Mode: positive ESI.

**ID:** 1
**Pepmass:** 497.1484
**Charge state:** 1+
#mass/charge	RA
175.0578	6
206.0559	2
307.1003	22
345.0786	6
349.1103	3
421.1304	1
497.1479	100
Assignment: Tentative composition C17H30NaO15+. Estimated probability 0.54. Observed at 9.3 min. Collision energy 30.
Fragment ions: 175.0578: C5H12NaO5+; 307.1003: C10H20NaO9+; 345.0786: C12H18NaO10+; 349.1103: C12H22NaO10+; 497.1479: precursor

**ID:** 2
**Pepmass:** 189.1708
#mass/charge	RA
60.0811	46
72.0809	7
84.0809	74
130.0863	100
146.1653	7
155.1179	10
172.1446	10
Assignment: Small ions: 172.1446 C8H18N3O+, 146.1653 C7H20N3+, 84.0809 C5H10N+, 72.0809 C4H10N+, 60.0811 C3H10N+. Formula: undetermined. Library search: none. The spectrum may be mixed. Observed at 9.3 min. Collision energy 30.

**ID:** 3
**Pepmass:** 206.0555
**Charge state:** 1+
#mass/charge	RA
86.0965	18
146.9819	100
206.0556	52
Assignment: Likely Phosphocholine, C[N+](C)(C)CCOP(=O)([O-])O (C5H14NO4P, [M+Na]+). Estimated probability 0.89. Observed at 9.3 min. Collision energy 30.
Ranked candidates for C5H14NO4P [M+Na]+: Phosphocholine, C[N+](C)(C)CCOP(=O)([O-])O, p=0.89; something else, p=0.11
Fragment ions: 86.0965: C5H12N+; 146.9819: C2H5NaO4P+; 206.0556: precursor

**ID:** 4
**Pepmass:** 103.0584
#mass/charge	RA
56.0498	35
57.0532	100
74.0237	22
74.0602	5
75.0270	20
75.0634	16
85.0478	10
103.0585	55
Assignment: Composition C4H8NO2+; not identified further. What was isolated is the M+1 isotope of that ion. Observed at 9.3 min. Collision energy 30.

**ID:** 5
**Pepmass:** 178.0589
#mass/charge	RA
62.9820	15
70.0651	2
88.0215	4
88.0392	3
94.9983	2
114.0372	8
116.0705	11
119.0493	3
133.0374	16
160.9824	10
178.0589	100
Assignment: Composition C6H9N3NaO2+; not identified further. A better scan would help confirm this. Observed at 9.3 min. Collision energy 30.

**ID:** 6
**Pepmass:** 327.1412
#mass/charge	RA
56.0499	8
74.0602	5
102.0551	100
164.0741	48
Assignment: Tentative composition C12H27N2O4S2+. Estimated probability 0.84. Observed at 9.3 min. Collision energy 30.
Ranked candidates for C6H14NO2S [2M+H]+: S-methylmethionine, C[S+](C)CCC(N)C(=O)O, p=0.30; something else, p=0.70
Fragment ions: 56.0499: C3H6N+; 74.0602: C3H8NO+; 102.0551: C4H8NO2+; 164.0741: C6H14NO2S+

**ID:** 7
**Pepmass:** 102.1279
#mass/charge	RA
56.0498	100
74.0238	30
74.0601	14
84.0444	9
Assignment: Composition C6H16N+; not identified further. The spectrum may be mixed. Observed at 9.3 min. Collision energy 30.

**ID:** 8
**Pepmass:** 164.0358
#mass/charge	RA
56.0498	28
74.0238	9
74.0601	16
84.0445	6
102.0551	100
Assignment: Small ions: 102.0551 C4H8NO2+, 84.0445 C4H6NO+, 74.0601 C3H8NO+, 74.0238 C2H4NO2+. Formula: undetermined. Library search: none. The spectrum may be mixed. Observed at 9.3 min. Collision energy 30.

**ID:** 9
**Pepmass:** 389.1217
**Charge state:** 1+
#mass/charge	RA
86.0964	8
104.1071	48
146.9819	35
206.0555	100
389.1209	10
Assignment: Likely Phosphocholine, C[N+](C)(C)CCOP(=O)([O-])O (C5H14NO4P, [2M+Na]+). Likely class: Organic phosphoric acids and derivatives. This ion alone may not settle the call. Estimated probability 0.82. Observed at 9.3 min. Collision energy 30.
Fragment ions: 86.0964: C5H12N+; 104.1071: C5H14NO+ choline; 206.0555: C5H14NNaO4P+; 389.1209: precursor

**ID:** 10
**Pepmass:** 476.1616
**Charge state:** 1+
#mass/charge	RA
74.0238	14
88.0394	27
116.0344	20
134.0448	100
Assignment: Small ions: 116.0344 C4H6NO3+, 88.0394 C3H6NO2+, 74.0238 C2H4NO2+. Formula: undetermined. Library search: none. Observed at 9.4 min. Collision energy 30.

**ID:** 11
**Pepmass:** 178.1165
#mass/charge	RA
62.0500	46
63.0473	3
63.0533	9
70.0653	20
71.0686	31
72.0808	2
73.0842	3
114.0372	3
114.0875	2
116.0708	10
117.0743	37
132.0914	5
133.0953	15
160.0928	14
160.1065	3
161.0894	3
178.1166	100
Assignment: Precursor loses CH3NO to 133.0953. Formula: undetermined. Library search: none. Observed at 9.4 min. Collision energy 30.

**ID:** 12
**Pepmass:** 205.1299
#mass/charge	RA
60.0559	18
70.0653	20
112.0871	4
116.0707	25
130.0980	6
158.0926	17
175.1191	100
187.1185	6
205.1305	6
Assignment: [M+H]+ of C7H16N4O3; best candidate, uncertain: NC(N)=NCCCC(NCO)C(=O)O. Likely class: Carboxylic acids and derivatives. Estimated probability 0.68. Observed at 9.4 min. Collision energy 30.
Ranked candidates for C7H16N4O3 [M+H]+: NC(N)=NCCCC(NCO)C(=O)O, p=0.68; NC(=NCO)NCCCC(N)C(=O)O, p=0.06; something else, p=0.26
Fragment ions: 70.0653: C4H8N+; 112.0871: C5H10N3+; 116.0707: C5H10NO2+; 130.0980: C5H12N3O+; 158.0926: C6H12N3O2+; 175.1191: C6H15N4O2+; 187.1185: C7H15N4O2+; 205.1305: precursor

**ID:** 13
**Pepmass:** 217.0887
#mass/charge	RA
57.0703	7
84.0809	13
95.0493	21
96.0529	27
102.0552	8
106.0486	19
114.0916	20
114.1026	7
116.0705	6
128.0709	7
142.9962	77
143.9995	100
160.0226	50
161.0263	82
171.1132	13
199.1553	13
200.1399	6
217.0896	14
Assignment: Probably not a sample metabolite as such: magnesium adduct ion, MgC4H16N3O4Na+. Estimated probability 0.55. Observed at 9.4 min. Collision energy 30.

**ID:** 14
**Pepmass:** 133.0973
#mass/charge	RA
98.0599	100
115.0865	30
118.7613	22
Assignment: Composition C5H13N2O2+; not identified further. A better scan would help confirm this. Estimated probability 0.97. Observed at 9.5 min. Collision energy 30.
Fragment ions: 98.0599: C5H8NO+; 115.0865: C5H11N2O+

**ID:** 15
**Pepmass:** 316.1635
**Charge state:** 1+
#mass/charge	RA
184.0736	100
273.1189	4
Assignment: Formula candidates: C15H23N3NaO3+ (score 0.10, explains 77%). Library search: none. Observed at 9.5 min. Collision energy 30.

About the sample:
Species: Arabidopsis thaliana
MS platform: Thermo Q Exactive HF hybrid Orbitrap
Method: HILIC amide, positive mode
Material: plant tissue
Project: Arabidopsis Nit1 knockout metabolomics
